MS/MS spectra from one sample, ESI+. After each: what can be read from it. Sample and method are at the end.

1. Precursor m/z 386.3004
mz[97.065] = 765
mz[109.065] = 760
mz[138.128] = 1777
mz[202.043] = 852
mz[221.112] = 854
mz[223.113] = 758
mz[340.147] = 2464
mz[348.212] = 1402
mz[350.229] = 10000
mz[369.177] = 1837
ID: Small ions: 138.128 C9H16N+, 109.065 C7H9O+, 97.065 C6H9O+. Formula: undetermined. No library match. Retention 4.7 min.

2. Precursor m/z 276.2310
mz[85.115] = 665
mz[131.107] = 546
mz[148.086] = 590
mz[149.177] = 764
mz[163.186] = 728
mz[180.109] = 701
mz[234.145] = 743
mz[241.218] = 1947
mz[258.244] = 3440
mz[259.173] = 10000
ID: Composition C18H30NO+; not identified further. A better scan would help confirm this. Much of the strong signal is not assigned to this ion. Retention 4.9 min.

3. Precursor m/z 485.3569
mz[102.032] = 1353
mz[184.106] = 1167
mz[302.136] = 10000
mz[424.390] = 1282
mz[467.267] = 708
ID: Composition C26H49N2O6+; not identified further. A better scan would help confirm this. Much of the strong signal is not assigned to this ion. Retention 5.1 min.

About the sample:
Organism: Mus musculus
Mass spectrometer: LTQ Orbitrap Velos
This injection: extract: MPLEx chloroform/methanol, lipid phase; treatment: West Nile virus E218A mutant; method: LC-MS/MS lipidomics, positive mode, C18 150 mm; strain: C57BL/6J; time: 6 days; material: brain cortex
Study: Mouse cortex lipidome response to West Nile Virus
